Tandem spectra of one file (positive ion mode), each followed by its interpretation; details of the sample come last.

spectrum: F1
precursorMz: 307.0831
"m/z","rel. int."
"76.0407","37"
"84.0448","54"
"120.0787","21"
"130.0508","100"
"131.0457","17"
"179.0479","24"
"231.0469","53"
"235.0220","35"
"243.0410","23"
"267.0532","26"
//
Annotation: Low-mass fragments fit 130.0508 C5H8NO3+, 84.0448 C4H6NO+. tR 70 s.

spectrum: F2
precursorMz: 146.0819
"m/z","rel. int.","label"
"76.0403","100","C2H6NO2+ (loss of C4H6O)"
"77.0423","6",""
"85.0267","5",""
"97.0290","7","C5H5O2+ (loss of CH7NO)"
"99.0445","15","C5H7O2+ (loss of CH5NO)"
"146.0838","20","precursor"
//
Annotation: Best ion formula, uncertain: C6H12NO3+. A better scan would help confirm this. Estimated probability 0.51. tR 62 s.

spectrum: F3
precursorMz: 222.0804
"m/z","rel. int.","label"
"84.9601","14",""
"127.0384","22",""
"145.0500","100","C6H9O4+ (loss of C2H7NS)"
"146.9951","10",""
"154.9450","14",""
"170.0737","10",""
"174.9901","12",""
"193.0083","10",""
"205.0534","92","C8H13O4S+ (loss of NH3)"
"222.0818","44","precursor"
//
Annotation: Best ion formula, uncertain: C8H16NO4S+. This spectrum alone may not be enough to confirm it. Estimated probability 0.63. tR 56 s.

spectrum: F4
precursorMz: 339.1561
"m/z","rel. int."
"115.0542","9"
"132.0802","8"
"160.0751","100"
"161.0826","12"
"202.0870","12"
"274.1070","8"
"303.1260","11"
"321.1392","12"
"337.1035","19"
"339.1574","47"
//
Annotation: Best ion formula, uncertain: C16H23N2O6+. A better scan would help confirm this. tR 72 s.

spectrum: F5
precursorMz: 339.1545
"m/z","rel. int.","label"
"115.0540","6","C9H7+"
"120.0849","8",""
"160.0769","100","C10H10NO+"
"166.0833","10",""
"174.0740","10",""
"303.1299","6",""
"321.1458","7","C16H21N2O5+ (loss of H2O)"
"322.1425","7",""
"337.1008","8",""
"339.1529","17",""
//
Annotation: Ion C16H23N2O6+, likely [M+H]+ of C16H22N2O6; structure open. A better scan would help confirm this. Estimated probability 0.76. tR 71 s.
Ranked candidates for C16H22N2O6 [M+H]+: Desoxyfructo-serotonin, O=C(CNCCc1c[nH]c2ccc(O)cc12)C(O)C(O)C(O)CO (0.27); Oc1ccc2[nH]cc(CCNCC3(O)OCC(O)C(O)C3O)c2c1 (0.05); none of these (0.68)

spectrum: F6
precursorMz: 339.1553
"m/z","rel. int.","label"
"120.0822","7","C8H10N+"
"160.0765","100","C10H10NO+"
"161.0780","12",""
"166.0891","15",""
"201.1044","8",""
"204.0642","5",""
"256.0975","5","C15H14NO3+ (loss of CH9NO3)"
"321.1494","21",""
"322.1330","10",""
"339.1545","32","precursor"
//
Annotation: Ion C16H23N2O6+, likely [M+H]+ of C16H22N2O6; structure open. A better scan would help confirm this. Estimated probability 0.74. tR 73 s.
Ranked candidates for C16H22N2O6 [M+H]+: Desoxyfructo-serotonin, O=C(CNCCc1c[nH]c2ccc(O)cc12)C(O)C(O)C(O)CO (0.10); Oc1ccc2[nH]cc(CCNCC3(O)OCC(O)C(O)C3O)c2c1 (0.05); none of these (0.85)

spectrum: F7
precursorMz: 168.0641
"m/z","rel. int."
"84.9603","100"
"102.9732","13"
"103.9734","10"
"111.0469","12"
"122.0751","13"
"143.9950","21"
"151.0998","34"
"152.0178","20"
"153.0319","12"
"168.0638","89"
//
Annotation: Best ion formula, uncertain: C6H11NNaO3+. This ion alone may not settle the call. Much of the strong signal is not assigned to this ion. tR 60 s.

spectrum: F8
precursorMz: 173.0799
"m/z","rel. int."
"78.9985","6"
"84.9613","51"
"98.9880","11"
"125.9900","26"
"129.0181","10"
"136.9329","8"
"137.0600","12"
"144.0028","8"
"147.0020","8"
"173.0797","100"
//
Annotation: Reads as inorganic or metal-containing ion. A better scan would help confirm this. Estimated probability 0.76. tR 55 s.

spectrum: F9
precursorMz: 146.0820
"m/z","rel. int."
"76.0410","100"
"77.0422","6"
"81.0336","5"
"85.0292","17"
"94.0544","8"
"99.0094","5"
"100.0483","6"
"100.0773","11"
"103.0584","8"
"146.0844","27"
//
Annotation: Best ion formula, uncertain: C6H12NO3+. A better scan would help confirm this. Much of the strong signal is not assigned to this ion. tR 72 s.

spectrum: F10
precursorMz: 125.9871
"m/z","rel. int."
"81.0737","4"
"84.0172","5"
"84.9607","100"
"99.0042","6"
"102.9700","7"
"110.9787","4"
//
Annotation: Reads as inorganic or metal-containing ion. Estimated probability 0.80. tR 72 s.

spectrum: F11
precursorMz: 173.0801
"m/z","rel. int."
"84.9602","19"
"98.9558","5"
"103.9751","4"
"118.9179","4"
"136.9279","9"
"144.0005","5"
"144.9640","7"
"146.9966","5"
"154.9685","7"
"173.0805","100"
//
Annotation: Reads as inorganic or metal-containing ion. A better scan would help confirm this. Estimated probability 0.72. tR 53 s.

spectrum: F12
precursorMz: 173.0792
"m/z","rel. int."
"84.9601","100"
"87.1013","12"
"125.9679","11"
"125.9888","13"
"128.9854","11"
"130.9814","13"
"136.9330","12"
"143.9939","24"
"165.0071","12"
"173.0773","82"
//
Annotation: Reads as inorganic or metal-containing ion. A better scan would help confirm this. Estimated probability 0.78. tR 50 s.

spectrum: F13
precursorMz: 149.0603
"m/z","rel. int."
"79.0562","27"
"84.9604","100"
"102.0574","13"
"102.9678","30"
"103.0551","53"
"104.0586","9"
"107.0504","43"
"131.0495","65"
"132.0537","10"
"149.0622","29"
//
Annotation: Composition C9H9O2+; not identified further. A better scan would help confirm this. tR 67 s.

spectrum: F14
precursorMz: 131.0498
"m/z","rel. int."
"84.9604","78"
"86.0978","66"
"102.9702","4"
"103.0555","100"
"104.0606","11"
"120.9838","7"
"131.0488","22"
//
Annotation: Mass differences fit CO to 103.0555. Low-mass fragments fit 103.0555 C8H7+. tR 75 s.

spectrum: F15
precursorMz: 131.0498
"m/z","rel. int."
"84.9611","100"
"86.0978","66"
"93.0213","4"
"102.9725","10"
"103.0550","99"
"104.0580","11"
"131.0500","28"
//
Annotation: Mass differences fit CO to 103.0550. Low-mass fragments fit 103.0550 C8H7+. tR 76 s.

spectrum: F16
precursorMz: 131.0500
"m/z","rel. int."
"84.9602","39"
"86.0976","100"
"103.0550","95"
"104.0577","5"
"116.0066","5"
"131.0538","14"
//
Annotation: Mass differences fit CO to 103.0550. Low-mass fragments fit 103.0550 C8H7+. tR 73 s.

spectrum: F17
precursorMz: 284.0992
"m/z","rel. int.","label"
"97.1028","7",""
"133.0508","16",""
"135.0353","29",""
"136.0138","9",""
"149.1327","7",""
"152.0572","100","C5H6N5O+"
"153.0407","54","C5H5N4O2+"
"177.1664","7",""
"195.1723","7",""
"223.0636","8",""
//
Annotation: Ion C10H14N5O5+, likely [M+H]+ of C10H13N5O5; structure open. Class: Purine nucleosides. Estimated probability 0.90. tR 56 s.
Ranked candidates for C10H13N5O5 [M+H]+: Guanosine, Nc1nc2c(ncn2C2OC(CO)C(O)C2O)c(=O)[nH]1 (0.26); Crotonoside, Nc1nc(O)nc2c1ncn2C1OC(CO)C(O)C1O (0.10); 7-beta-Ribofuranosylguanine, Nc1nc2ncn(C3OC(CO)C(O)C3O)c2c(=O)[nH]1 (0.04); none of these (0.60)

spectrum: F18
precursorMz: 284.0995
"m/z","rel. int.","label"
"85.0328","10",""
"134.9743","7",""
"135.0361","9",""
"149.9496","7",""
"152.0584","100","C5H6N5O+"
"153.0392","20",""
"170.0623","7",""
"185.1506","12",""
"198.9504","9",""
"214.9722","9",""
//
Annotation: Ion C10H14N5O5+, likely [M+H]+ of C10H13N5O5; structure open. Class: Purine nucleosides. Estimated probability 0.82. tR 52 s.

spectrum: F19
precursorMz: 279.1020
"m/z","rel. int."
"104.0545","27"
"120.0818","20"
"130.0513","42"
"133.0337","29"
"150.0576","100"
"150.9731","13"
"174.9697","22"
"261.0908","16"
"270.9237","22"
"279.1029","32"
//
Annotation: Composition C10H19N2O5S+; not identified further. A better scan would help confirm this. tR 73 s.

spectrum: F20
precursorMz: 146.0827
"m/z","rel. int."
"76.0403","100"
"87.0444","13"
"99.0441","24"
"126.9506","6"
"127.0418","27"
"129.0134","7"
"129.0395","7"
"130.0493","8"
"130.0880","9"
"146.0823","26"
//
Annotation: Low-mass fragments fit 87.0444 C4H7O2+, 76.0403 C2H6NO2+. tR 60 s.

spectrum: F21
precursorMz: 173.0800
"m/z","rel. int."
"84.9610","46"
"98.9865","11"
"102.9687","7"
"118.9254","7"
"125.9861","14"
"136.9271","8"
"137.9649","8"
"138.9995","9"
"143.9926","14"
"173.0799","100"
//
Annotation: Reads as inorganic or metal-containing ion. A better scan would help confirm this. Estimated probability 0.76. tR 52 s.

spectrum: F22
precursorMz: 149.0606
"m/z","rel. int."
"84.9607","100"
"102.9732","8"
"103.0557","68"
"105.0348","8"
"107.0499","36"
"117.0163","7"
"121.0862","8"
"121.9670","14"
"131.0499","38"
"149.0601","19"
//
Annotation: Mass differences fit H2O to 131.0499, C2H2O to 107.0499, CH2O2 to 103.0557. Low-mass fragments fit 107.0499 C7H7O+. tR 68 s.

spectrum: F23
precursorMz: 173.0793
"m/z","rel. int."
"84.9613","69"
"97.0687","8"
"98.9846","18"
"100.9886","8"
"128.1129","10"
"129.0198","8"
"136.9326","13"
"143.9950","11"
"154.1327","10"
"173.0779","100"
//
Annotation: Reads as inorganic or metal-containing ion. A better scan would help confirm this. Estimated probability 0.78. tR 73 s.

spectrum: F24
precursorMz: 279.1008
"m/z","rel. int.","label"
"98.9863","19",""
"104.0531","64","C4H10NS+"
"130.0532","21","C8H6N2+•"
"133.0371","22",""
"136.9304","15",""
"150.0601","100","C5H12NO2S+"
"166.0840","28",""
"168.0710","17",""
"182.9989","15","C7H5NO3S+•"
"279.1013","66","precursor"
//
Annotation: Tentatively gamma-Glutamylmethionine, CSCCC(NC(=O)CCC(N)C(=O)O)C(=O)O (C10H18N2O5S, [M+H]+). Class: Carboxylic acids and derivatives. Estimated probability 0.53. tR 74 s.
Ranked candidates for C10H18N2O5S [M+H]+: gamma-Glutamylmethionine, CSCCC(NC(=O)CCC(N)C(=O)O)C(=O)O (0.53); none of these (0.47)

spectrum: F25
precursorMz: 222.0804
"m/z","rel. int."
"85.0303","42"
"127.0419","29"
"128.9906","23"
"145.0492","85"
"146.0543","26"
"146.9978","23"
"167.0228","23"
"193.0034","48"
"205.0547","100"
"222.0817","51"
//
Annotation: Best ion formula, uncertain: C8H16NO4S+. This spectrum alone may not be enough to confirm it. tR 55 s.

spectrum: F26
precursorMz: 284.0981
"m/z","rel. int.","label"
"86.0666","4",""
"133.0506","6","C5H9O4+"
"135.0308","10","C5H3N4O+"
"136.9401","4",""
"151.0775","4",""
"152.0583","100","C5H6N5O+"
"153.0423","42","C5H5N4O2+"
"188.9225","5",""
"194.0726","4",""
"230.0181","5",""
//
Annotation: Ion C10H14N5O5+, likely [M+H]+ of C10H13N5O5; structure open. A better scan would help confirm this. Estimated probability 0.84. tR 53 s.
Ranked candidates for C10H13N5O5 [M+H]+: Guanosine, Nc1nc2c(ncn2C2OC(CO)C(O)C2O)c(=O)[nH]1 (0.24); Crotonoside, Nc1nc(O)nc2c1ncn2C1OC(CO)C(O)C1O (0.09); 7-beta-Ribofuranosylguanine, Nc1nc2ncn(C3OC(CO)C(O)C3O)c2c(=O)[nH]1 (0.04); none of these (0.63)

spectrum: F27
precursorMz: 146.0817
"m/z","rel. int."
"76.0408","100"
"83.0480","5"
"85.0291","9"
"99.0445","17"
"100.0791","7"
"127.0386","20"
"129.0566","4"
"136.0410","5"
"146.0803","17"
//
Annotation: Best ion formula, uncertain: C6H12NO3+. A better scan would help confirm this. tR 61 s.

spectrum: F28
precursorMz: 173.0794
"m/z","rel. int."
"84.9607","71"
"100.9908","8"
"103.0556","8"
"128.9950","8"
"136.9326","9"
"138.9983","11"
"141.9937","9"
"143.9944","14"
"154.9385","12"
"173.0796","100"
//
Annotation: Reads as inorganic or metal-containing ion. A better scan would help confirm this. Estimated probability 0.78. tR 76 s.

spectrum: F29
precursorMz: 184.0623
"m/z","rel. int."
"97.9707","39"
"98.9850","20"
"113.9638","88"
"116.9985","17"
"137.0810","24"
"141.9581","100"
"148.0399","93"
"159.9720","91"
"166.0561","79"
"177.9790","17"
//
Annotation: No confident match or formula. tR 51 s.

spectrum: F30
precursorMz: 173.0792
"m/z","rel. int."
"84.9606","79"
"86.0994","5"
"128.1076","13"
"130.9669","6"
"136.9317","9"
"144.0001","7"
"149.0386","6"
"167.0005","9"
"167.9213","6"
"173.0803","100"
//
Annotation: Reads as inorganic or metal-containing ion. A better scan would help confirm this. Estimated probability 0.78. tR 72 s.

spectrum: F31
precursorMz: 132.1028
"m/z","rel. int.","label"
"84.9615","9",""
"86.0977","100","C5H12N+ (loss of CH2O2)"
"87.1027","4",""
"103.0540","36",""
"132.1020","51","precursor"
//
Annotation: Tentatively Leucine, CC(C)CC(N)C(=O)O or a related isomer (C6H13NO2, [M+H]+). Estimated probability 0.60. tR 66 s.
Ranked candidates for C6H13NO2 [M+H]+: Leucine, CC(C)CC(N)C(=O)O (0.60); Isoleucine, CCC(C)C(N)C(=O)O (0.05); none of these (0.35)

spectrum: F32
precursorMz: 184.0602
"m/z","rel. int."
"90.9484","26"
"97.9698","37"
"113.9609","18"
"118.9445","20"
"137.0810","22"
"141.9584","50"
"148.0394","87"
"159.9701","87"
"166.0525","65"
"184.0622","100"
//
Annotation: Ion C8H10NO4+, likely [M+H]+ of C8H9NO4; structure open. Much of the strong signal is not assigned to this ion. tR 54 s.

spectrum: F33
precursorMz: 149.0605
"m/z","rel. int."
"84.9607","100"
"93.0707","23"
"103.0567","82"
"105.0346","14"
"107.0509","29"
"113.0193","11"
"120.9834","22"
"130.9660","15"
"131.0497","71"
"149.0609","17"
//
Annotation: Best ion formula, uncertain: C9H9O2+. A better scan would help confirm this. Much of the strong signal is not assigned to this ion. tR 64 s.

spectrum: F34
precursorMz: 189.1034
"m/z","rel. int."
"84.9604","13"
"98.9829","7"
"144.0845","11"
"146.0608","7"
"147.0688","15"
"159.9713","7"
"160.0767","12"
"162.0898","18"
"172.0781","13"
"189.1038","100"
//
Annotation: Mass differences fit NH3 to 172.0781. tR 69 s.

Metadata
Sample origin: Mus musculus
Acquired on: maXis 4G
Extract: methanol
Material: peripheral blood plasma
Dose: undiluted
Setting: germ-free
Project: GF vs SPF murine portal peripheral blood
